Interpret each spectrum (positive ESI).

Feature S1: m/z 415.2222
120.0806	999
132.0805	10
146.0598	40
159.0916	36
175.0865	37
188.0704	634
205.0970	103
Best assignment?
Tentative composition C23H31N2O5+. (p = 0.82).
Fragment ions: 205.0970 C11H13N2O2+; 188.0704 C11H10NO2+; 146.0598 C9H8NO+; 120.0806 C8H10N+

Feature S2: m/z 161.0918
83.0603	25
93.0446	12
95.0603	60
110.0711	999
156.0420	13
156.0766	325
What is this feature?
Tentative composition C6H13N2O3+. Some main peaks are unassigned, so the spectrum may be mixed.

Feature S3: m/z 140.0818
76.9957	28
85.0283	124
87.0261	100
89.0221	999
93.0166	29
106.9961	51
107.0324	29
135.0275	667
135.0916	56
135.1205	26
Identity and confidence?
Tentative composition C6H10N3O+. Some main peaks are unassigned, so the spectrum may be mixed.

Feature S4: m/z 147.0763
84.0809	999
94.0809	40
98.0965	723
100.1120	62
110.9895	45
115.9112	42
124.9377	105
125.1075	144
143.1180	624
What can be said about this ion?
C5H11N2O3+; most likely C5H10N2O3 as [M+H]+. No structure assigned. Some main peaks are unassigned, so the spectrum may be mixed.

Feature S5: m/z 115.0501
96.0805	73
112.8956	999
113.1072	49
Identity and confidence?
C4H7N2O2+; most likely C4H6N2O2 as [M+H]+. No structure assigned. Some main peaks are unassigned, so the spectrum may be mixed.

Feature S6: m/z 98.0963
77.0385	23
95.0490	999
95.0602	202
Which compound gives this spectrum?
Ion formula C6H12N+; adduct and structure open. Some main peaks are unassigned, so the spectrum may be mixed.

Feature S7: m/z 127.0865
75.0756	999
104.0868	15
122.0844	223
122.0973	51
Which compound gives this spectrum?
Ion formula C6H11N2O+; adduct and structure open. Some main peaks are unassigned, so the spectrum may be mixed.

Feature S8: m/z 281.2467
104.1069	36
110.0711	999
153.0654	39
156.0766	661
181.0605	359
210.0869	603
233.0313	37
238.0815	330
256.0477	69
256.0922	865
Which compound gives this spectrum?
Unknown.

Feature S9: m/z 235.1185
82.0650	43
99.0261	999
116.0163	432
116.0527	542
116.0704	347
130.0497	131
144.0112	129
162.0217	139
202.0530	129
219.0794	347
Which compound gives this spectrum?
No annotation.

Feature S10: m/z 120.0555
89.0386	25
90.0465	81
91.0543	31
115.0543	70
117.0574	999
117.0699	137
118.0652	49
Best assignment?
Tentative composition C6H6N3+. Some main peaks are unassigned, so the spectrum may be mixed.

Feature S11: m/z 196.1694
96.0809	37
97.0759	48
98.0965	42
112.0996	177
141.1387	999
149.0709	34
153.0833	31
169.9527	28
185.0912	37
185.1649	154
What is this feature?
Tentative composition C12H22NO+. Some main peaks are unassigned, so the spectrum may be mixed.

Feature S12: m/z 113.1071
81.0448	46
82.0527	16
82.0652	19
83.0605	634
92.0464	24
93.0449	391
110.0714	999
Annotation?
C6H13N2+; most likely C6H12N2 as [M+H]+. No structure assigned. Some main peaks are unassigned, so the spectrum may be mixed.

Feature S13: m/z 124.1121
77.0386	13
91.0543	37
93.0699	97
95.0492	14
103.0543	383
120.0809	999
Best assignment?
Tentative composition C8H14N+. Some main peaks are unassigned, so the spectrum may be mixed.

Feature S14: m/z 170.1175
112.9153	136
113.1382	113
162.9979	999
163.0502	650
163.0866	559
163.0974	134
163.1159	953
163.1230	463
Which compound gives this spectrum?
Ion formula C9H16NO2+; adduct and structure open. Some main peaks are unassigned, so the spectrum may be mixed.

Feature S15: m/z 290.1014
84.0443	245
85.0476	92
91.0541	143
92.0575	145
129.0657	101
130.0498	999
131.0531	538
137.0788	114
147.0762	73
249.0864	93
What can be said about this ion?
Low-mass fragments fit 147.0762 C5H11N2O3+, 130.0498 C5H8NO3+, 129.0657 C5H9N2O2+, 91.0541 C7H7+, 84.0443 C4H6NO+.

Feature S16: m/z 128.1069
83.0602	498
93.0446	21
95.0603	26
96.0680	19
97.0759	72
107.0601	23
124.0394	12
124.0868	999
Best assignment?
Ion formula C7H14NO+; adduct and structure open. Some main peaks are unassigned, so the spectrum may be mixed.

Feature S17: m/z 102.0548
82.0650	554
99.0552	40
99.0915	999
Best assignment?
Ion formula C4H8NO2+; adduct and structure open. Some main peaks are unassigned, so the spectrum may be mixed.

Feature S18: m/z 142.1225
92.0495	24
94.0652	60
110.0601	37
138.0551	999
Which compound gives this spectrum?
Ion formula C8H16NO+; adduct and structure open. Some main peaks are unassigned, so the spectrum may be mixed.

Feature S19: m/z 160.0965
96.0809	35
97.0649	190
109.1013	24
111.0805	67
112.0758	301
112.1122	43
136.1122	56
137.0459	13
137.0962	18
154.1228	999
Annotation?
Tentative composition C7H14NO3+. Some main peaks are unassigned, so the spectrum may be mixed.

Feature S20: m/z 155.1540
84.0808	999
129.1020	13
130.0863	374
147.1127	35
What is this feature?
C9H19N2+; most likely C9H18N2 as [M+H]+. No structure assigned. (p = 0.80).
Fragment ions: 84.0808 C5H10N+ (C4H9N lost)

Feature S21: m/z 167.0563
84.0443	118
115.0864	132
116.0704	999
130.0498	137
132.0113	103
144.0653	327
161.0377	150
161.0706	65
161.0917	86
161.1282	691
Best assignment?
Low-mass fragments fit 144.0653 C6H10NO3+, 130.0498 C5H8NO3+, 116.0704 C5H10NO2+, 115.0864 C5H11N2O+, 84.0443 C4H6NO+.

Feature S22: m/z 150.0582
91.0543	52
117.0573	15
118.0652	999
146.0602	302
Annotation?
Tentative composition C5H12NO2S+. Some main peaks are unassigned, so the spectrum may be mixed.

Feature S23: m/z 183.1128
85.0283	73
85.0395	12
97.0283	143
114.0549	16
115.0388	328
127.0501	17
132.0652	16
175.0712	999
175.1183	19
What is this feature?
Low-mass fragments fit 85.0283 C4H5O2+.

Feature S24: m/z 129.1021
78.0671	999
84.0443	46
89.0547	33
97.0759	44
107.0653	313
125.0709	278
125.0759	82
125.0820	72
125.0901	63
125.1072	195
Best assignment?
Tentative composition C6H13N2O+. Another ion of the same compound would help confirm this. Some main peaks are unassigned, so the spectrum may be mixed.

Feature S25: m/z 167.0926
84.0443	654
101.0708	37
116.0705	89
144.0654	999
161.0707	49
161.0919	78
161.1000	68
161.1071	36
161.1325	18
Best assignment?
Low-mass fragments fit 116.0705 C5H10NO2+, 84.0443 C4H6NO+.

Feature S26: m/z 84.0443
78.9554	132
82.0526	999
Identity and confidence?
Tentative composition C4H6NO+. Another ion of the same compound would help confirm this. Some main peaks are unassigned, so the spectrum may be mixed.

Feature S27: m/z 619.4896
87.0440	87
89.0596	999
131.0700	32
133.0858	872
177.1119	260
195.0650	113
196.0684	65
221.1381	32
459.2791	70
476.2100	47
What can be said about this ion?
Low-mass fragments fit 89.0596 C4H9O2+, 87.0440 C4H7O2+. Candidate ion formulas, none certain: C33H67N2O8+ (89% of fragment height).

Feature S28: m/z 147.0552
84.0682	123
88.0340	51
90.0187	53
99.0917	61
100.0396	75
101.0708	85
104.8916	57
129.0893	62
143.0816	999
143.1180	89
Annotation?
Tentative composition C8H7N2O+. Some main peaks are unassigned, so the spectrum may be mixed.

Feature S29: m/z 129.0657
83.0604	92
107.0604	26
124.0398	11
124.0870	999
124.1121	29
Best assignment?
Tentative composition C5H9N2O2+. Some main peaks are unassigned, so the spectrum may be mixed.

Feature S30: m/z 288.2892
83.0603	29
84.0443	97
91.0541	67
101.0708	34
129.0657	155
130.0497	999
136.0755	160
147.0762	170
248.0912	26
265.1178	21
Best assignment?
Low-mass fragments fit 84.0443 C4H6NO+.
